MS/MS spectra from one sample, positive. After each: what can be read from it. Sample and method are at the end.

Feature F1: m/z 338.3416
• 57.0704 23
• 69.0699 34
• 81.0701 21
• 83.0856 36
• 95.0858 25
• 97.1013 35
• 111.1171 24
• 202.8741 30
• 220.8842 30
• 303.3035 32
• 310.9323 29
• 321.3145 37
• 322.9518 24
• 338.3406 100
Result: Probably FA 22:1 amide, C22H43NO, as [M+H]+. The spectrum may be mixed. It comes off at 962 s. CE 32.
Assigned peaks: 338.3406 C22H44NO+ precursor; 321.3145 C22H41O+ (NH3 lost); 111.1171 C8H15+; 97.1013 C7H13+; 95.0858 C7H11+; 83.0856 C6H11+; 81.0701 C6H9+; 69.0699 C5H9+; 57.0704 C4H9+

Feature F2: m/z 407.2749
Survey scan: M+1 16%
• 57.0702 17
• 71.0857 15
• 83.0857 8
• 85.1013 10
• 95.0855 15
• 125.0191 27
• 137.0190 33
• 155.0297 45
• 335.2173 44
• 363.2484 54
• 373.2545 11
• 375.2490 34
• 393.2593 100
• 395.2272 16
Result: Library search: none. No confident formula. Precursor loses CH4O to 375.2490. By mass alone: 95.0855 C7H11+, 85.1013 C6H13+, 83.0857 C6H11+, 71.0857 C5H11+, 57.0702 C4H9+. It comes off at 970 s. CE 32.

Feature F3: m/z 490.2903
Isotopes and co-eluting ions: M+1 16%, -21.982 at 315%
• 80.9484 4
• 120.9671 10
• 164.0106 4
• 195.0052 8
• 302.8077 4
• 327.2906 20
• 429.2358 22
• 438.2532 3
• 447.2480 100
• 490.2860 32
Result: A weak lead: LPE 17:0, C22H46NO7P, [M+Na]+. It comes off at 961 s. CE 32.
Assigned peaks: 490.2860 C22H46NNaO7P+ precursor; 447.2480 C20H41NaO7P+ (C2H5N lost); 327.2906 C20H39O3+ (C2H7NNaO4P lost)

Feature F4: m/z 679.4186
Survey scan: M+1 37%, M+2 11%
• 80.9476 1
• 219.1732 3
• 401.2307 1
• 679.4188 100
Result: Best ion formula, uncertain: C39H60NaO8+. It comes off at 960 s. CE 32.

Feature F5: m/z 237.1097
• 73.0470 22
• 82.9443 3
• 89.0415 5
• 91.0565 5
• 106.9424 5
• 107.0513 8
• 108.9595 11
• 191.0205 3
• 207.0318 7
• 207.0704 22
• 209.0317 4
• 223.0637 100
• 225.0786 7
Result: Likely siloxane background ion. The spectrum may be mixed. It comes off at 966 s. CE 32.

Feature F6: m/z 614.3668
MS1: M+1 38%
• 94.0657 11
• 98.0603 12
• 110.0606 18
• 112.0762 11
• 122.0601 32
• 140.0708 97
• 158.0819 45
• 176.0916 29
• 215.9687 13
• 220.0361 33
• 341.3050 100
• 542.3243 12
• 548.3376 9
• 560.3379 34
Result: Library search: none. Tentative formulas, best first: C35H52NO8+ (77% of fragment height). By mass alone: 158.0819 C7H12NO3+, 140.0708 C7H10NO2+, 122.0601 C7H8NO+, 112.0762 C6H10NO+, 110.0606 C6H8NO+, 98.0603 C5H8NO+, 94.0657 C6H8N+. It comes off at 972 s. CE 32.

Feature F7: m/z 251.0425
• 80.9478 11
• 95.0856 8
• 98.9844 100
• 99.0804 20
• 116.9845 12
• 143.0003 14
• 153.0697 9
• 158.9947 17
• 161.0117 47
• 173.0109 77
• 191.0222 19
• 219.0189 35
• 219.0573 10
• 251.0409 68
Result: Likely metal adduct ion. The spectrum may be mixed. It comes off at 960 s. CE 32.

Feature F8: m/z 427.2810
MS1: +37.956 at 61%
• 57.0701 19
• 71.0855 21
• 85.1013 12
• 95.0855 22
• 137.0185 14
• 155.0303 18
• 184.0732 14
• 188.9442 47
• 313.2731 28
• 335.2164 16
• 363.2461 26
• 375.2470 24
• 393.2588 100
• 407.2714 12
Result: Best ion formula, uncertain: C25H40NaO4+. This ion alone may not settle the call. It comes off at 972 s. CE 32.

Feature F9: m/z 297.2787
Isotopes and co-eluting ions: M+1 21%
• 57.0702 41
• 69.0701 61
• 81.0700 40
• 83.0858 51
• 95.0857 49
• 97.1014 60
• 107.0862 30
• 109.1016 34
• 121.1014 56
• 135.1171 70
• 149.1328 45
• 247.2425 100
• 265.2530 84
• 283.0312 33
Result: A weak lead: FA 18:1 methyl ester, C19H36O2, [M+H]+. It comes off at 964 s. CE 32.
Assigned peaks: 265.2530 C18H33O+ (CH4O lost); 247.2425 C18H31+ (CH6O2 lost); 149.1328 C11H17+ (C8H20O2 lost); 135.1171 C10H15+ (C9H22O2 lost); 121.1014 C9H13+ (C10H24O2 lost); 109.1016 C8H13+ (C11H24O2 lost); 107.0862 C8H11+ (C11H26O2 lost); 97.1014 C7H13+; 95.0857 C7H11+; 83.0858 C6H11+; 81.0700 C6H9+; 69.0701 C5H9+; 57.0702 C4H9+

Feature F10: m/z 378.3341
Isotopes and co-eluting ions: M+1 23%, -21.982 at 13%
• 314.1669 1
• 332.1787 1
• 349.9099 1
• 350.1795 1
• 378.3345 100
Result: Best ion formula, uncertain: C22H45NNaO2+. This ion alone may not settle the call. It comes off at 963 s. CE 32.

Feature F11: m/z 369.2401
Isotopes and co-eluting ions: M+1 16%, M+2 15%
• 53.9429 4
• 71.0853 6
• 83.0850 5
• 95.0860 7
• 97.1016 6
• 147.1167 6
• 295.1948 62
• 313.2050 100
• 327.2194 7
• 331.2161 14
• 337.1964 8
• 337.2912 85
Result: Ion formula C22H34NaO3+; adduct and structure open. A better scan would help confirm this. Much of the strong signal is not assigned to this ion. It comes off at 971 s. CE 32.

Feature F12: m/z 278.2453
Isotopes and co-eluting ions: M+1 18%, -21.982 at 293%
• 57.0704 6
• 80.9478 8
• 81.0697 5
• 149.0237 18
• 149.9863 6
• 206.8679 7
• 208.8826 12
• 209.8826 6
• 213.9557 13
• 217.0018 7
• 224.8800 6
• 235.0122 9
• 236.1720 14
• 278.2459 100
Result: Ion formula C16H33NNaO+; adduct and structure open. This ion alone may not settle the call. It comes off at 960 s. CE 32.

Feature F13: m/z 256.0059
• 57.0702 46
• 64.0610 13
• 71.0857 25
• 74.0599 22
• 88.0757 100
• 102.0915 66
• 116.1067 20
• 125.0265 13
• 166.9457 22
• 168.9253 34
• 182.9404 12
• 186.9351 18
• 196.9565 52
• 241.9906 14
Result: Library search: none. No confident formula. The spectrum may be mixed. It comes off at 960 s. CE 32.

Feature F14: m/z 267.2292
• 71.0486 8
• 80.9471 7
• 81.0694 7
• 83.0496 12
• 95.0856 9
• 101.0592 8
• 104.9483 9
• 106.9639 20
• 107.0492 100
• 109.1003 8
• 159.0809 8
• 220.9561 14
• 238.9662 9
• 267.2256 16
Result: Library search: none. No confident formula. The spectrum may be mixed. It comes off at 959 s. CE 32.

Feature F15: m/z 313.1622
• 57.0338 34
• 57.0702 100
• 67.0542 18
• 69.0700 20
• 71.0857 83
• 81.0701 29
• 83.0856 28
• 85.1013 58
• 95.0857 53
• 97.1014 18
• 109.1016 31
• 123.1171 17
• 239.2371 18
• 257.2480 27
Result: Likely siloxane background ion. A better scan would help confirm this. It comes off at 971 s. CE 32.

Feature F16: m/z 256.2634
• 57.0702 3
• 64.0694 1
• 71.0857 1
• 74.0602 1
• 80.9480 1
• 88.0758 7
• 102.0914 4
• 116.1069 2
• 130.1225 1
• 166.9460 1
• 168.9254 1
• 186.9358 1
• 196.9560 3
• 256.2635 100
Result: [M+H]+ of C16H33NO; probably Palmitamide, CCCCCCCCCCCCCCCC(N)=O or a near isomer. Likely class: Fatty Acyls. The spectrum may be mixed. It comes off at 959 s. CE 32.
Ranked candidates for C16H33NO [M+H]+: Palmitamide, CCCCCCCCCCCCCCCC(N)=O 0.83; none of these 0.17
Assigned peaks: 256.2635 C16H34NO+ precursor; 130.1225 C7H16NO+ (C9H18 lost); 116.1069 C6H14NO+ (C10H20 lost); 102.0914 C5H12NO+ (C11H22 lost); 88.0758 C4H10NO+ (C12H24 lost); 74.0602 C3H8NO+ (C13H26 lost); 71.0857 C5H11+ (C11H23NO lost); 57.0702 C4H9+ (C12H25NO lost)

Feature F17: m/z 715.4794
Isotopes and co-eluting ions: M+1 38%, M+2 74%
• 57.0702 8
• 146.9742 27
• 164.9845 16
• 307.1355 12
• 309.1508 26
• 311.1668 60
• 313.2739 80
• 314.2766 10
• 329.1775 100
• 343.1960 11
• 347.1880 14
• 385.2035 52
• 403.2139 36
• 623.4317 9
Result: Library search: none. No confident formula. By mass alone: 57.0702 C4H9+. It comes off at 971 s. CE 32.

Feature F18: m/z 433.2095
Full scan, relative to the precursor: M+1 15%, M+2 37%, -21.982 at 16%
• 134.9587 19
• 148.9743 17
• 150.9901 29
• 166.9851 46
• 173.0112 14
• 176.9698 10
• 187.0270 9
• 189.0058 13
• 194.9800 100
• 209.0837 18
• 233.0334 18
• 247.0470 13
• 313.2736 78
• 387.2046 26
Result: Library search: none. No confident formula. Precursor loses CH2O2 to 387.2046. It comes off at 969 s. CE 32.

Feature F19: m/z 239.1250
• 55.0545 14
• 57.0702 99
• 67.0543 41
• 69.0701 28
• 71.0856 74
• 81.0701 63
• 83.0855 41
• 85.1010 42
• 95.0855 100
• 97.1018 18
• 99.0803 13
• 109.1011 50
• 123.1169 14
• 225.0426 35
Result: Best ion formula, uncertain: C11H20NaO4+. The spectrum may be mixed. It comes off at 969 s. CE 32.
Assigned peaks: 123.1169 C9H15+ (C2H5NaO4 lost); 109.1011 C8H13+ (C3H7NaO4 lost); 99.0803 C6H11O+ (C5H9NaO3 lost); 97.1018 C7H13+ (C4H7NaO4 lost); 95.0855 C7H11+ (C4H9NaO4 lost); 85.1010 C6H13+ (C5H7NaO4 lost); 83.0855 C6H11+ (C5H9NaO4 lost); 81.0701 C6H9+ (C5H11NaO4 lost); 71.0856 C5H11+ (C6H9NaO4 lost); 69.0701 C5H9+ (C6H11NaO4 lost); 67.0543 C5H7+ (C6H13NaO4 lost); 57.0702 C4H9+ (C7H11NaO4 lost); 55.0545 C4H7+ (C7H13NaO4 lost)

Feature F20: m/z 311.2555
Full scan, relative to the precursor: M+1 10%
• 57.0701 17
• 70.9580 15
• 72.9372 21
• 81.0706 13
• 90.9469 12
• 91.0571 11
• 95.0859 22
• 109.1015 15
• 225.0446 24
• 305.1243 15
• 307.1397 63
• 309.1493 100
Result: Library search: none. No confident formula. By mass alone: 109.1015 C8H13+, 95.0859 C7H11+, 57.0701 C4H9+. It comes off at 964 s. CE 32.

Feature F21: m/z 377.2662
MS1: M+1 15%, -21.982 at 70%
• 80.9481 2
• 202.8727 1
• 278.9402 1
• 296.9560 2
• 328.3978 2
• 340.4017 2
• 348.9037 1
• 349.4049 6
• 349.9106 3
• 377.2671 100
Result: Ion formula C21H38NaO4+; adduct and structure open. This ion alone may not settle the call. It comes off at 958 s. CE 32.

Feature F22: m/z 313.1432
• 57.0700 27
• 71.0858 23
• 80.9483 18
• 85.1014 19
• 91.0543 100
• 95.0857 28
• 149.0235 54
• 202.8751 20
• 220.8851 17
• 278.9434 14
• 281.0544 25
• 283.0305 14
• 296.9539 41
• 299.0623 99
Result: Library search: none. No confident formula. By mass alone: 95.0857 C7H11+, 91.0543 C7H7+, 85.1014 C6H13+, 71.0858 C5H11+, 57.0700 C4H9+. Possible markers: 91.0543 (benzyl or tropylium). The spectrum may be mixed. It comes off at 961 s. CE 32.

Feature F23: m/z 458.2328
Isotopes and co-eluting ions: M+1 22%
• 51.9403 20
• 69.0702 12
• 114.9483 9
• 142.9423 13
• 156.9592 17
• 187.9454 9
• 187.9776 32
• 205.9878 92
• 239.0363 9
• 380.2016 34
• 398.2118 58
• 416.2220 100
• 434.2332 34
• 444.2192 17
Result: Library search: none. No confident formula. Precursor loses C2H2O to 416.2220, C2H4O2 to 398.2118. By mass alone: 69.0702 C5H9+. It comes off at 971 s. CE 32.

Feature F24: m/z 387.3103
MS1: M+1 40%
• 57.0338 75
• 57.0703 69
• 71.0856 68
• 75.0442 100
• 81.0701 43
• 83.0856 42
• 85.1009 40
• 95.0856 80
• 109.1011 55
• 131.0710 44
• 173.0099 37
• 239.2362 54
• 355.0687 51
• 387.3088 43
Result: Best ion formula, uncertain: C22H43O5+. It comes off at 962 s. CE 32.
Assigned peaks: 387.3088 C22H43O5+ precursor; 239.2362 C16H31O+ (C6H12O4 lost); 131.0710 C6H11O3+; 109.1011 C8H13+; 95.0856 C7H11+; 85.1009 C6H13+; 83.0856 C6H11+; 81.0701 C6H9+; 75.0442 C3H7O2+; 71.0856 C5H11+; 57.0703 C4H9+; 57.0338 C3H5O+

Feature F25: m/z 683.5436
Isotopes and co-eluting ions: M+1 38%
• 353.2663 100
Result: Probably MG 16:0, C19H38O4, as [2M+Na]+. This ion alone may not settle the call. It comes off at 970 s. CE 32.
Assigned peaks: 353.2663 C19H38NaO4+

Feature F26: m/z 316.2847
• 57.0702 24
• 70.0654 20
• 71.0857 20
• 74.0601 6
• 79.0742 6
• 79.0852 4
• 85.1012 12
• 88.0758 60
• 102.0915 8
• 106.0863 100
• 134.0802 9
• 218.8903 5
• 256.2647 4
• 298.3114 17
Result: Likely formula C18H37NO3 ([M+H]+, ion C18H38NO3+). The spectrum may be mixed. It comes off at 961 s. CE 32.
Ranked candidates for C18H37NO3 [M+H]+: N,N-bis(2-hydroxyethyl)tetradecanamide, CCCCCCCCCCCCCC(=O)N(CCO)CCO 0.25; none of these 0.75
Assigned peaks: 256.2647 C16H34NO+ (C2H4O2 lost); 106.0863 C4H12NO2+; 102.0915 C5H12NO+; 88.0758 C4H10NO+; 85.1012 C6H13+; 74.0601 C3H8NO+; 71.0857 C5H11+; 70.0654 C4H8N+; 57.0702 C4H9+

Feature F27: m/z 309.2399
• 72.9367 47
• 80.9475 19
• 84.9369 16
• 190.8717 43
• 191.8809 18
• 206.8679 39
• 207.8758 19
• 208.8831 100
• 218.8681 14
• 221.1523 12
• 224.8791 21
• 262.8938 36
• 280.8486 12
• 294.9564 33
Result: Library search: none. No confident formula. The spectrum may be mixed. It comes off at 961 s. CE 32.

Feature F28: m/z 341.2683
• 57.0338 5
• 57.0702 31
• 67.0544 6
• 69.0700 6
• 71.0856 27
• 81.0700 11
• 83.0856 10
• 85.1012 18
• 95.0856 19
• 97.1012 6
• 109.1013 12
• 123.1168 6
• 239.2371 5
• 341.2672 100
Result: Best ion formula, uncertain: C20H37O4+. The call may need more than this one scan. The spectrum may be mixed. It comes off at 970 s. CE 32.
Assigned peaks: 341.2672 C20H37O4+ precursor; 239.2371 C16H31O+ (C4H6O3 lost); 123.1168 C9H15+; 109.1013 C8H13+; 97.1012 C7H13+; 95.0856 C7H11+; 85.1012 C6H13+; 83.0856 C6H11+; 81.0700 C6H9+; 71.0856 C5H11+; 69.0700 C5H9+; 67.0544 C5H7+; 57.0702 C4H9+; 57.0338 C3H5O+

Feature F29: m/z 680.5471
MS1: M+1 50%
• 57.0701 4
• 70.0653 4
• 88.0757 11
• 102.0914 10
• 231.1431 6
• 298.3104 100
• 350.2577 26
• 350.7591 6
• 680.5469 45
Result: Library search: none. No confident formula. By mass alone: 102.0914 C5H12NO+, 88.0757 C4H10NO+. It comes off at 970 s. CE 32.

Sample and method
Organism: Homo sapiens
Instrument: Thermo Q Exactive HF-X Orbitrap
Clinical group: low semen quality
Birth outcome: Live birth
Material: seminal plasma
Sample metadata: seminal quality: LSQ; chromatography: Reversed phase; Acquity UPLC HSS T3 C18 (100 x 2.1mm, 1.8um)
Study: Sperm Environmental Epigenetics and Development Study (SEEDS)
